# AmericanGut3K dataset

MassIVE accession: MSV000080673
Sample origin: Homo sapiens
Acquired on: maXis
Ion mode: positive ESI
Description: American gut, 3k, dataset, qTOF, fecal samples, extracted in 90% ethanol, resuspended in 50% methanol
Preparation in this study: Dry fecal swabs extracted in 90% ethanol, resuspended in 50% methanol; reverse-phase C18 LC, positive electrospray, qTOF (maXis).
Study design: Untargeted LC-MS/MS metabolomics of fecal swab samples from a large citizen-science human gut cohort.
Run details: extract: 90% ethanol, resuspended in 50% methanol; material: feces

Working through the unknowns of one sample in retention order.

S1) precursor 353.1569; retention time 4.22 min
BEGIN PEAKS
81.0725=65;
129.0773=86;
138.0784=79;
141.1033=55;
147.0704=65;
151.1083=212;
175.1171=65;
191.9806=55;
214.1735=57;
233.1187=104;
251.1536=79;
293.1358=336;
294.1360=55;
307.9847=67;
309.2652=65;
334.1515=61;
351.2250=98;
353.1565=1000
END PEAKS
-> Ion formula probably C16H26NaO7+.

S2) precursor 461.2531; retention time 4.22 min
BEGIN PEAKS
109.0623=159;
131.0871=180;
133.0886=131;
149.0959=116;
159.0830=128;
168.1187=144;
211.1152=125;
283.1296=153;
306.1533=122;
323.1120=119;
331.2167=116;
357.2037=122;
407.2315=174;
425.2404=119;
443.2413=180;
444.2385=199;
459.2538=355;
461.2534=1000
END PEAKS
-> Composition C26H37O7+; not identified further. This scan alone may not settle the call. Much of the strong signal is not assigned to this ion.

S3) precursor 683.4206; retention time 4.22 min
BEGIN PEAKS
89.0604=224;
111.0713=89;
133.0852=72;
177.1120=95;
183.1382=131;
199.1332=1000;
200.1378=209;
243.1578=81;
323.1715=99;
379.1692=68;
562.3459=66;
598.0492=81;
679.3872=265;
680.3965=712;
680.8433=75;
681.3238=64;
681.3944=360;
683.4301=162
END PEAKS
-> Ion formula probably C33H63O14+.

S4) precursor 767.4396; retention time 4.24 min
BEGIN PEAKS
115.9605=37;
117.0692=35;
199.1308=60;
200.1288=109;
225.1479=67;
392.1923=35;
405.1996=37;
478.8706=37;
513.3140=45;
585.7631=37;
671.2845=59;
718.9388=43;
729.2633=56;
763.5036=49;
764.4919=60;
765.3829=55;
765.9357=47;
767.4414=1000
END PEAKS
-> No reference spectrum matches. No confident formula. By mass alone: 117.0692 C9H9+.

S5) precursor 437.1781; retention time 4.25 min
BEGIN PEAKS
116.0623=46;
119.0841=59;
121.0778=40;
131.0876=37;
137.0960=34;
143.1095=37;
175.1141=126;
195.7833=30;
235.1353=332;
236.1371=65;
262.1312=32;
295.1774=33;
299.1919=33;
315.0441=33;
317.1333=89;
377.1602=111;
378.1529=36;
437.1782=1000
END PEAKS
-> Composition C20H30NaO9+; not identified further. This scan alone may not settle the call.

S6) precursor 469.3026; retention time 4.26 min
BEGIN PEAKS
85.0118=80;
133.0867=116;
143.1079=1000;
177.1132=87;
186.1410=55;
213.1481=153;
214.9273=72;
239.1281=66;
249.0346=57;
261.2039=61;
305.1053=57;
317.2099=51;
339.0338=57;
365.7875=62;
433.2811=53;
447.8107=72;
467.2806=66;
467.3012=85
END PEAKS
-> Ion formula probably C22H45O10+. This scan alone may not settle the call.

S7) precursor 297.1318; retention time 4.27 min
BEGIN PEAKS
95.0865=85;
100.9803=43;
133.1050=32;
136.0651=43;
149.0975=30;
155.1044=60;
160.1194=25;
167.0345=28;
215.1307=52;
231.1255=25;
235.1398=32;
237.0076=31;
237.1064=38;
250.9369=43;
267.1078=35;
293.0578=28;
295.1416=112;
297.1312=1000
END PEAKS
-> Ion formula probably C13H22NaO6+. This scan alone may not settle the call.

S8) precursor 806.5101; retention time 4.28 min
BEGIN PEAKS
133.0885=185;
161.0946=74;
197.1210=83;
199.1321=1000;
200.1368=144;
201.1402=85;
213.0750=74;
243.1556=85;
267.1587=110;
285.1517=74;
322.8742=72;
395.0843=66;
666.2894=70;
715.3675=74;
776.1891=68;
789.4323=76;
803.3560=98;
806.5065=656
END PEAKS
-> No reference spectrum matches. No confident formula.

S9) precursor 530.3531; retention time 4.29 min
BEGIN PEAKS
89.0593=26;
133.0844=49;
143.1068=1000 = C8H15O2+ (*CCOC(=O)CCCCC);
144.1098=100;
513.2722=23;
513.3251=296 = C24H49O11+ (NH3 lost);
514.3293=66;
515.3280=22;
528.2759=31;
530.3536=552 = C24H52NO11+ precursor
END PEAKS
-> [M+NH4]+ of C24H48O11, probably CCCCCC(=O)OCCOCCOCCOCCOCCOCCOCCOCCOCCO.
Candidates for C24H48O11 [M+NH4]+, with the chance of each: CCCCCC(=O)OCCOCCOCCOCCOCCOCCOCCOCCOCCO 0.72 | not listed 0.28

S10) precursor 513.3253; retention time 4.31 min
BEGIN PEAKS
89.0609=154;
133.0857=161;
143.1072=1000 = C8H15O2+;
144.1077=113;
172.0869=32;
177.1111=72 = C8H17O4+;
205.0953=32;
213.1496=75;
243.1532=54;
275.1906=96;
341.1507=35;
342.1251=34;
422.4352=72;
452.9969=34;
454.2104=44;
481.2584=37;
484.3153=34;
511.2026=47
END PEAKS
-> Ion formula probably C24H49O11+.

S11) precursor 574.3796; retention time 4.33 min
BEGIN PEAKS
89.0601=88 = C4H9O2+;
133.0861=74;
143.1071=1000 = C8H15O2+;
144.1106=108;
177.1133=67;
221.1429=31;
275.1869=22;
394.1618=25;
473.7714=22;
557.3524=329 = C26H53O12+ (NH3 lost);
558.3586=72;
571.2426=36;
574.3802=902 = C26H56NO12+ precursor
END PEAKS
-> Tentatively CCCCCC(=O)OCCOCCOCCOCCOCCOCCOCCOCCOCCOCCO (C26H52O12, [M+NH4]+).
Candidates for C26H52O12 [M+NH4]+, with the chance of each: CCCCCC(=O)OCCOCCOCCOCCOCCOCCOCCOCCOCCOCCO 0.69 | CCC(C)(C)C(=O)OCCOCCOCCOCCOCCOCCOCCOCCOCCOCCO 0.04 | not listed 0.27

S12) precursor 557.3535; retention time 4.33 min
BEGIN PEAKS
89.0594=182 = C4H9O2+;
102.0687=43;
133.0854=111;
143.1066=1000 = C8H15O2+;
144.0747=57;
144.1098=162;
192.1045=34;
267.1269=40;
269.1346=33;
271.0344=33;
276.1857=33;
283.1852=33;
351.0331=36;
358.7784=36;
389.2681=33;
473.0742=34;
492.9997=36;
557.3549=99 = C26H53O12+ precursor
END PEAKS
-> Ion formula probably C26H53O12+.

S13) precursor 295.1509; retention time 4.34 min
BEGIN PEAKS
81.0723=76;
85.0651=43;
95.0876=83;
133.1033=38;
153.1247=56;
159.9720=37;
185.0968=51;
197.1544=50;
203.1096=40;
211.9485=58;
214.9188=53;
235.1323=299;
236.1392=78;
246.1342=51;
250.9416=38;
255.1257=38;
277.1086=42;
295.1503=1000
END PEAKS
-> Composition C14H24NaO5+; not identified further. This scan alone may not settle the call.

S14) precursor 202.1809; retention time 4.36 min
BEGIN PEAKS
86.0605=112 = C4H8NO+;
88.9905=58;
90.0553=110 = C3H8NO2+;
156.1734=49 = C10H22N+ (CH2O2 lost);
156.9776=101;
172.0582=61;
173.0798=76;
174.1366=70;
174.1859=728 = C10H24NO+ (CO lost);
178.9863=56;
183.8969=43;
184.1704=263;
185.1714=63;
202.1811=1000 = C11H24NO2+ precursor
END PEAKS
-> Tentatively CCCCCC(CC)NC(C)C(=O)O (C11H23NO2, [M+H]+).
Candidates for C11H23NO2 [M+H]+, with the chance of each: CCCCCC(CC)NC(C)C(=O)O 0.62 | not listed 0.38

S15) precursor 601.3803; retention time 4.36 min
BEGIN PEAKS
124.0810=69;
133.0823=94;
143.1064=1000 = C8H15O2+;
144.1081=217;
177.1117=66 = C8H17O4+;
213.1456=42;
265.1606=37;
275.1908=47;
276.1554=36;
292.9226=38;
381.2658=35;
403.0838=35;
527.4764=35;
547.3185=43;
555.6511=48;
567.3450=37;
584.0795=38;
601.3754=86 = C28H57O13+ precursor
END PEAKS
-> Ion formula probably C28H57O13+.
Candidates for C28H56O13 [M+H]+, with the chance of each: CCC(C)(C)C(=O)OCCOCCOCCOCCOCCOCCOCCOCCOCCOCCOCCO 0.15 | CCCCCC(=O)OCCOCCOCCOCCOCCOCCOCCOCCOCCOCCOCCO 0.04 | not listed 0.81

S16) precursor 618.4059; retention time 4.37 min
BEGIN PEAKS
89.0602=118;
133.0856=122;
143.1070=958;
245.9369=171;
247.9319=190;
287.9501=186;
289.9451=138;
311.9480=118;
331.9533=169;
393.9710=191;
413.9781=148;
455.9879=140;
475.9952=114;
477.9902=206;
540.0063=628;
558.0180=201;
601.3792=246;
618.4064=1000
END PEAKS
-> Likely formula C28H56O13 ([M+NH4]+, ion C28H60NO13+).

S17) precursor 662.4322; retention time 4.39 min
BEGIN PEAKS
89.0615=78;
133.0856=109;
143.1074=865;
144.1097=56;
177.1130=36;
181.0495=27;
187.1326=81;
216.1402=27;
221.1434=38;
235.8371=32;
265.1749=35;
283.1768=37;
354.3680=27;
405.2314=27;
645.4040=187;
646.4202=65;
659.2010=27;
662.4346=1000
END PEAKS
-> Composition C30H64NO14+; not identified further. This scan alone may not settle the call.

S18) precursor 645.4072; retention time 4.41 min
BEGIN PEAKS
87.0435=89 = C4H7O2+;
89.0607=186;
133.0858=87;
143.1073=1000 = C8H15O2+;
144.1089=142;
177.1081=57;
213.1476=54 = C12H21O3+;
229.1279=54;
243.1603=96;
259.1522=67 = C13H23O5+;
366.8842=54;
432.9583=67;
469.2603=55 = C21H41O11+;
508.2139=62;
601.2292=65;
614.9849=67;
643.2319=68;
645.3976=204 = C30H61O14+ precursor
END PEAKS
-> Ion formula probably C30H61O14+.
Candidates for C30H60O14 [M+H]+, with the chance of each: CCCCCC(=O)OCCOCCOCCOCCOCCOCCOCCOCCOCCOCCOCCOCCO 0.10 | not listed 0.90

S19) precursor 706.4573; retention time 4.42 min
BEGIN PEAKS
89.0590=252 = C4H9O2+;
143.1070=1000 = C8H15O2+;
149.1310=46;
177.1089=66;
187.1357=75;
193.0475=44;
210.1204=62;
243.1634=57;
355.1669=46 = C25H23O2+;
365.1425=55 = C15H25O10+;
525.2712=53;
541.3155=62;
585.2443=57;
662.0167=50;
689.4298=111 = C32H65O15+ (NH3 lost);
689.7565=48;
703.4075=48;
706.4578=691 = C32H68NO15+ precursor
END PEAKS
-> Ion formula probably C32H68NO15+. This scan alone may not settle the call.

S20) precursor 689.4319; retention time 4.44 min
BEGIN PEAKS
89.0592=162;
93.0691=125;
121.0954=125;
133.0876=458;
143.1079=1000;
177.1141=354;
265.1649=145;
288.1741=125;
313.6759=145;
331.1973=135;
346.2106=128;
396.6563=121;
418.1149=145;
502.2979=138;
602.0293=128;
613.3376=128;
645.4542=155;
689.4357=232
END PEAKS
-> Ion formula probably C32H65O15+. This ion alone may not settle the call. Much of the strong signal is not assigned to this ion.

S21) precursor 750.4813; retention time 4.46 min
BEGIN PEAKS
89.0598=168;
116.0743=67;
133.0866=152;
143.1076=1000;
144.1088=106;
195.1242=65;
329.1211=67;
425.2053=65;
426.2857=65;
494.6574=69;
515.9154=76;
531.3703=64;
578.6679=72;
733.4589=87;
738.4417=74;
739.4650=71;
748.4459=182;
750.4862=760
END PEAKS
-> Ion formula probably C34H72NO16+. This scan alone may not settle the call.

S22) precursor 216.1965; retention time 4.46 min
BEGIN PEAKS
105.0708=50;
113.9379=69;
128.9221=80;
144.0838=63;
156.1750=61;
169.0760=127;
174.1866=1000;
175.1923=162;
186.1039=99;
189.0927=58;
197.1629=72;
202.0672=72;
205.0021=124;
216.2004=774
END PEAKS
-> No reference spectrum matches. No confident formula. Neutral losses: C2H2O to 174.1866. By mass alone: 156.1750 C10H22N+.

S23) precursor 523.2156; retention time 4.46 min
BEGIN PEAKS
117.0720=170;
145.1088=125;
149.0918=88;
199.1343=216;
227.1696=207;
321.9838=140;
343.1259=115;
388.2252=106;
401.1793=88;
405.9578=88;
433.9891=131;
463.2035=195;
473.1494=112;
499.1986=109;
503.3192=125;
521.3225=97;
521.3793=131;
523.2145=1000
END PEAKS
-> Ion formula probably C24H36NaO11+. This scan alone may not settle the call.

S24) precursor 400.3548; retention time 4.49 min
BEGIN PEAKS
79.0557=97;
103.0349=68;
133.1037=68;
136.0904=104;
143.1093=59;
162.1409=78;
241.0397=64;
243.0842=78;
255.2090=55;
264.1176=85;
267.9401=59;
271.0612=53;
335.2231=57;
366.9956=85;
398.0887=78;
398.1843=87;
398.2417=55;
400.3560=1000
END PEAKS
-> Ion formula probably C27H46NO+. This scan alone may not settle the call.

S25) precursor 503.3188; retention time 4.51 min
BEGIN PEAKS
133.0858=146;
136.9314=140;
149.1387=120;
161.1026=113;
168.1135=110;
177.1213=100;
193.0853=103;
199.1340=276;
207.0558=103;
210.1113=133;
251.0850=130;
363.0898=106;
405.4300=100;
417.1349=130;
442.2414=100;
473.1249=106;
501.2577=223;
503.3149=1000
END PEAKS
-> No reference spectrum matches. No confident formula. By mass alone: 149.1387 C5H17N4O+.
